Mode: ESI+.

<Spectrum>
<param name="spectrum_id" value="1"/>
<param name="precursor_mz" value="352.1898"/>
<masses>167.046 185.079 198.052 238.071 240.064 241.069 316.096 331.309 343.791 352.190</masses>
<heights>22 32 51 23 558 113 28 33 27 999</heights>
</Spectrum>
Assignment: Ion formula probably C22H26NO3+. A better scan would help confirm this. (p = 0.83). Elutes at 7.5 min.
Annotated peaks: 240.064 C14H10NO3+; 352.190 precursor

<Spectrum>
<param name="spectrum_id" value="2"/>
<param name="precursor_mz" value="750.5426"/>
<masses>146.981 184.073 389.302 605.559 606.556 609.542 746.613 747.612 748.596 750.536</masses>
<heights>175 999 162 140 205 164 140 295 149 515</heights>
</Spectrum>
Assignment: Ion formula probably C43H77NO7P+. Class: Glycerophospholipids. (p = 0.74). Elutes at 8.2 min.
Annotated peaks: 184.073 C5H15NO4P+; 389.302 C25H41O3+; 750.536 precursor

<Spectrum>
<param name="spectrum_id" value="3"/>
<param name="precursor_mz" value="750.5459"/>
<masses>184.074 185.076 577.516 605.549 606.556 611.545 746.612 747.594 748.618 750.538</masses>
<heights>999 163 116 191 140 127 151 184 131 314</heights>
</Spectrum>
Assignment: Ion formula probably C43H77NO7P+. Elutes at 8.2 min.
Annotated peaks: 184.074 C5H15NO4P+; 577.516 C37H69O4+; 605.549 C39H73O4+; 750.538 precursor

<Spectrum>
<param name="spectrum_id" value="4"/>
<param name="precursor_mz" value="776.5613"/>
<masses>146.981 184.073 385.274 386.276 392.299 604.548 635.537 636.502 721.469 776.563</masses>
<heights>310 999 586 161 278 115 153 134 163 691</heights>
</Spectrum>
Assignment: Ion formula probably C45H79NO7P+. Class: Glycerophospholipids. (p = 0.74). Elutes at 8.2 min.
Annotated peaks: 184.073 C5H15NO4P+; 776.563 precursor

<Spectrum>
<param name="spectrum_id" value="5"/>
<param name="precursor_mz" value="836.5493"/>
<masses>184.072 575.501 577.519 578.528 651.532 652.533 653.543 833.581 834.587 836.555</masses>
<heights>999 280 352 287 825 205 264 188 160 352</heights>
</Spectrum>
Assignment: Ion C46H79NO10P+, likely [M+H]+ of C46H78NO10P; structure open. Class: Glycerophospholipids. A better scan would help confirm this. (p = 0.87). Elutes at 7.7 min.
Annotated peaks: 184.072 C5H15NO4P+; 575.501 C37H67O4+; 577.519 C37H69O4+

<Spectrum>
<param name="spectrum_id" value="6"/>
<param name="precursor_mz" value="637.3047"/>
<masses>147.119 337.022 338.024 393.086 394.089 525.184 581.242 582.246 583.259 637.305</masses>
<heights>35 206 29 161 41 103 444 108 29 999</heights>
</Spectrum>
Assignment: Ion formula probably C33H51O8P2+. (p = 0.58). Elutes at 7.7 min.
Possible structures for C33H50O8P2 [M+H]+ (probability): CC(C)(C)c1ccc(OP2(=O)OCC3(CO2)COP(=O)(Oc2ccc(C(C)(C)C)cc2C(C)(C)C)OC3)c(C(C)(C)C)c1 28%; other 72%
Annotated peaks: 393.086 C15H23O8P2+; 581.242 C29H43O8P2+; 583.259 C29H45O8P2+; 637.305 precursor

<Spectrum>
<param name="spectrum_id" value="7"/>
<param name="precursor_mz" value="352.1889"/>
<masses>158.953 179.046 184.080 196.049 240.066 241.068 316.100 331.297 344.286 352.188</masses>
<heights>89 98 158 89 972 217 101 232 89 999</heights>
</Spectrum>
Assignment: Ion formula probably C22H26NO3+. A better scan would help confirm this. (p = 0.83). Elutes at 7.6 min.
Annotated peaks: 240.066 C14H10NO3+; 352.188 precursor

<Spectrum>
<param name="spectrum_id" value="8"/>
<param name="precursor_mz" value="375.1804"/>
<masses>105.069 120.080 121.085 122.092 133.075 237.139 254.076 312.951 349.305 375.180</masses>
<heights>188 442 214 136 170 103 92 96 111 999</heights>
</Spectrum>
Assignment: Ion formula probably C22H23N4O2+. (p = 0.57). Elutes at 7.4 min.
Possible structures for C22H22N4O2 [M+H]+ (probability): Cc1ccc(N=Nc2cc(N=Nc3ccc(C)c(C)c3)c(O)cc2O)c(C)c1 20%; 4,6-bis[(2,4-dimethylphenyl)diazenyl]benzene-1,3-diol, Cc1ccc(N=Nc2cc(N=Nc3ccc(C)cc3C)c(O)cc2O)c(C)c1 17%; other 63%
Annotated peaks: 105.069 C8H9+; 120.080 C8H10N+; 122.092 C3H12N3O2+; 133.075 C8H9N2+; 237.139 C16H17N2+; 375.180 precursor

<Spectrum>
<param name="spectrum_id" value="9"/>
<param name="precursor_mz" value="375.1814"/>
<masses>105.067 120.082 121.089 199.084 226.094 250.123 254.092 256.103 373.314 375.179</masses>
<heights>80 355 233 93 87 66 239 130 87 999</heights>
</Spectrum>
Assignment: Ion C22H23N4O2+, likely [M+H]+ of C22H22N4O2; structure open. Elutes at 7.4 min.

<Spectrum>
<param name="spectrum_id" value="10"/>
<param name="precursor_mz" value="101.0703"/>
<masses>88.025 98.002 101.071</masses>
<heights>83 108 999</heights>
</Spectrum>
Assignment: Ion formula probably C4H9N2O+. A better scan would help confirm this. Elutes at 7.9 min.

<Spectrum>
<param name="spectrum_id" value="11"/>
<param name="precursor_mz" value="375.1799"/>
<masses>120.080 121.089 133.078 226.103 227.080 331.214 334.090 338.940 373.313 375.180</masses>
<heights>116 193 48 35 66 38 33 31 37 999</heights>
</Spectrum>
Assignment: Ion formula probably C22H23N4O2+. (p = 0.57). Elutes at 7.4 min.
Possible structures for C22H22N4O2 [M+H]+ (probability): Cc1ccc(N=Nc2cc(N=Nc3ccc(C)c(C)c3)c(O)cc2O)c(C)c1 18%; 4,6-bis[(2,4-dimethylphenyl)diazenyl]benzene-1,3-diol, Cc1ccc(N=Nc2cc(N=Nc3ccc(C)cc3C)c(O)cc2O)c(C)c1 12%; other 70%
Annotated peaks: 120.080 C8H10N+; 227.080 C13H11N2O2+; 375.180 precursor

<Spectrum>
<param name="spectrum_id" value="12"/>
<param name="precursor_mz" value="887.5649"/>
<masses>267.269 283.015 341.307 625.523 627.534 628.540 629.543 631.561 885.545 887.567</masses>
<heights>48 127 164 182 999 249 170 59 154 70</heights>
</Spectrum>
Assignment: Probably PI 38:4, C47H83O13P, as [M+H]+. (p = 0.74). Elutes at 7.4 min.
Annotated peaks: 267.269 C18H35O+; 283.015 C15H8O4P+; 627.534 C41H71O4+; 887.567 precursor

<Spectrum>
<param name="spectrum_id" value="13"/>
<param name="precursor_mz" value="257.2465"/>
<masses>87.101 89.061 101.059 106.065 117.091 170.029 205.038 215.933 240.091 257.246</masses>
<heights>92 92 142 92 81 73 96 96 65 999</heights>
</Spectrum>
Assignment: Tentatively Ethyl myristate, CCCCCCCCCCCCCC(=O)OCC or a related isomer (C16H32O2, [M+H]+). Elutes at 7.7 min.

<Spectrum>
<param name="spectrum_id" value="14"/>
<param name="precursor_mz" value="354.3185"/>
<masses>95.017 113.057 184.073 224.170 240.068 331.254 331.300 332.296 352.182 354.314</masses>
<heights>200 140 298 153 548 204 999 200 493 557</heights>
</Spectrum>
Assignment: No formula scored well. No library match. Elutes at 8.2 min.

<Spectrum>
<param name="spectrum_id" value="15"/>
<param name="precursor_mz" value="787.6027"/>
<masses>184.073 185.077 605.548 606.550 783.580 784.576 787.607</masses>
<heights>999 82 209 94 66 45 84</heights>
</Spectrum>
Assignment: Composition C44H85NO8P+; not identified further. Class: Glycerophospholipids. The selected precursor is its M+1 isotope peak. (p = 0.96). Elutes at 7.9 min.

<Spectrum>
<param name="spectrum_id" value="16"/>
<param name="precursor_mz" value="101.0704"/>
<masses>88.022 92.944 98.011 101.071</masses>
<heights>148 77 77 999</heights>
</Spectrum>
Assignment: Composition C4H9N2O+; not identified further. A better scan would help confirm this. Elutes at 7.9 min.

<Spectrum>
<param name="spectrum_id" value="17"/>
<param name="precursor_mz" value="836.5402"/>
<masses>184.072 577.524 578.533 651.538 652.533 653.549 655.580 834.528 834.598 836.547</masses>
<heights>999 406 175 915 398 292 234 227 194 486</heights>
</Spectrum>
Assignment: Ion C46H79NO10P+, likely [M+H]+ of C46H78NO10P; structure open. Class: Glycerophospholipids. (p = 0.89). Elutes at 7.8 min.
Annotated peaks: 184.072 C5H15NO4P+; 578.533 C40H68NO+; 653.549 C43H73O4+; 836.547 precursor

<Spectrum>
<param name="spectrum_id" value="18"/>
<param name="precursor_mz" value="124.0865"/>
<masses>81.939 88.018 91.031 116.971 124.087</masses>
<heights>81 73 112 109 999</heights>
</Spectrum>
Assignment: Ion formula probably C6H10N3+. A better scan would help confirm this. Elutes at 7.8 min.

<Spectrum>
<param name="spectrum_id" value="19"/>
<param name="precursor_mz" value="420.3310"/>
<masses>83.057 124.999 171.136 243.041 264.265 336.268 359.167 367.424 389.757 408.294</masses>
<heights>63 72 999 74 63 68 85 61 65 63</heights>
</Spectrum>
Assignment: Tentatively Triethylene glycol bis(2-ethylhexanoate), CCCCC(CC)C(=O)OCCOCCOCCOC(=O)C(CC)CCCC (C22H42O6, [M+NH4]+). (p = 0.52). Elutes at 7.3 min.
Possible structures for C22H42O6 [M+NH4]+ (probability): Triethylene glycol bis(2-ethylhexanoate), CCCCC(CC)C(=O)OCCOCCOCCOC(=O)C(CC)CCCC 52%; 2-[2-(2-octanoyloxyethoxy)ethoxy]ethyl octanoate, CCCCCCCC(=O)OCCOCCOCCOC(=O)CCCCCCC 4%; 2-[2-[2-(2-ethylhexanoyloxy)ethoxy]ethoxy]ethyl octanoate, CCCCCCCC(=O)OCCOCCOCCOC(=O)C(CC)CCCC 3%; other 41%
Annotated peaks: 171.136 C10H19O2+

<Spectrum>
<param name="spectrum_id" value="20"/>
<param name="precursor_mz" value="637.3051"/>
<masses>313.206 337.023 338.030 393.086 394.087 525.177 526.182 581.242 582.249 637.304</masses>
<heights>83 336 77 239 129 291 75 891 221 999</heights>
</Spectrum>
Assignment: Ion formula probably C33H51O8P2+. (p = 0.58). Elutes at 7.7 min.
Possible structures for C33H50O8P2 [M+H]+ (probability): CC(C)(C)c1ccc(OP2(=O)OCC3(CO2)COP(=O)(Oc2ccc(C(C)(C)C)cc2C(C)(C)C)OC3)c(C(C)(C)C)c1 27%; other 73%
Annotated peaks: 393.086 C15H23O8P2+; 525.177 C25H35O8P2+; 581.242 C29H43O8P2+; 637.304 precursor

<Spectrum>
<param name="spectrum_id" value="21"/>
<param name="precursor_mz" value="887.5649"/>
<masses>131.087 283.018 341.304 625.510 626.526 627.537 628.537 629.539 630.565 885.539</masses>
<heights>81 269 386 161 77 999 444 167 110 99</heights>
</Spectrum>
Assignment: Ion C47H84O13P+, likely [M+H]+ of C47H83O13P; structure open. Class: Glycerophospholipids. A better scan would help confirm this. (p = 0.77). Elutes at 7.3 min.
Annotated peaks: 341.304 C21H41O3+; 627.537 C41H71O4+

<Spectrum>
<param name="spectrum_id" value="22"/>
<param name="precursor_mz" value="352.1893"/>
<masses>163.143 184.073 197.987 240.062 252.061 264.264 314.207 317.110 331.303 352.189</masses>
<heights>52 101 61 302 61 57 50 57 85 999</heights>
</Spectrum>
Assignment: No formula scored well. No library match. Elutes at 7.9 min.

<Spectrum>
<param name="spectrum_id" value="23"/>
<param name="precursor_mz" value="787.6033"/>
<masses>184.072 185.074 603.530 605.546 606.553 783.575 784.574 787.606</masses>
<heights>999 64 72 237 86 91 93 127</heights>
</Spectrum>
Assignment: Composition C44H85NO8P+; not identified further. Class: Glycerophospholipids. The selected precursor is its M+1 isotope peak. (p = 0.91). Elutes at 8.0 min.

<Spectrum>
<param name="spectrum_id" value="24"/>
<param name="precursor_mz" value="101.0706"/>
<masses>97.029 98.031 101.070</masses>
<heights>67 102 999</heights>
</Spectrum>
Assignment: Ion formula probably C4H9N2O+. A better scan would help confirm this. Elutes at 7.8 min.

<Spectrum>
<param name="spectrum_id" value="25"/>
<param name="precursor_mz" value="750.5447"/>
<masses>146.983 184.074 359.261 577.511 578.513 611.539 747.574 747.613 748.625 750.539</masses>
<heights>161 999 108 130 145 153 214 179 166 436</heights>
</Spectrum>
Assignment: Ion C43H77NO7P+, likely [M+H-H2O]+ of C43H78NO8P; structure open. Class: Glycerophospholipids. (p = 0.72). Elutes at 8.2 min.
Annotated peaks: 146.983 C4H4O4P+; 578.513 C36H68NO4+; 611.539 C41H71O3+; 750.539 precursor

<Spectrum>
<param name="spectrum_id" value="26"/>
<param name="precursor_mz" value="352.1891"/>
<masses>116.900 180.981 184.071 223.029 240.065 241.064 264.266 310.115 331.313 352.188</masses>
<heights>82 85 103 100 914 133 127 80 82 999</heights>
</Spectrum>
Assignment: Ion formula probably C22H26NO3+. (p = 0.85). Elutes at 7.6 min.
Annotated peaks: 240.065 C14H10NO3+; 352.188 precursor

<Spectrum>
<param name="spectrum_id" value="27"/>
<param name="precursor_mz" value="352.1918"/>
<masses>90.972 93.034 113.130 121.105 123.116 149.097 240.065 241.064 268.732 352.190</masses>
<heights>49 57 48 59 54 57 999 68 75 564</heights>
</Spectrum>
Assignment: Ion formula probably C22H26NO3+. (p = 0.80). Elutes at 7.4 min.
Annotated peaks: 93.034 C6H5O+; 123.116 C9H15+; 240.065 C14H10NO3+; 352.190 precursor

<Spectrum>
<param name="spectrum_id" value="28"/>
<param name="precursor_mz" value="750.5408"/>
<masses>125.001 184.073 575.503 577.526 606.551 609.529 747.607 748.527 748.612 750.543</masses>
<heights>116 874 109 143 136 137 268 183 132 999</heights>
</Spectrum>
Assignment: Ion formula probably C43H77NO7P+. (p = 0.74). Elutes at 8.2 min.
Annotated peaks: 125.001 C2H6O4P+; 184.073 C5H15NO4P+; 575.503 C37H67O4+; 750.543 precursor

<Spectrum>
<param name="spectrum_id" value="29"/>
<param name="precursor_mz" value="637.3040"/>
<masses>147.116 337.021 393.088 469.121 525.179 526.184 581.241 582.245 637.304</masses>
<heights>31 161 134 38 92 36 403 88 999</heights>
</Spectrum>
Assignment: Ion formula probably C33H51O8P2+. (p = 0.58). Elutes at 7.7 min.
Possible structures for C33H50O8P2 [M+H]+ (probability): CC(C)(C)c1ccc(OP2(=O)OCC3(CO2)COP(=O)(Oc2ccc(C(C)(C)C)cc2C(C)(C)C)OC3)c(C(C)(C)C)c1 28%; other 72%
Annotated peaks: 147.116 C11H15+; 393.088 C15H23O8P2+; 525.179 C25H35O8P2+; 581.241 C29H43O8P2+; 637.304 precursor

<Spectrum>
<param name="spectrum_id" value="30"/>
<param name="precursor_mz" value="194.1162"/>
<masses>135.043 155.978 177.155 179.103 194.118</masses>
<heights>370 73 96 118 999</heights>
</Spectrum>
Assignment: Composition C11H16NO2+; not identified further. A better scan would help confirm this. (p = 0.91). Elutes at 8.0 min.
Annotated peaks: 135.043 C8H7O2+; 194.118 precursor

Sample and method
Organism or sample type: Mus musculus
Mass spectrometer: maXis
Study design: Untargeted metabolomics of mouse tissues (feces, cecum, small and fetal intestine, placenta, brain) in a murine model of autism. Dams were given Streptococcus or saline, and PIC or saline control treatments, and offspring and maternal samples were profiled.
Dataset: CalTech murine model autism study
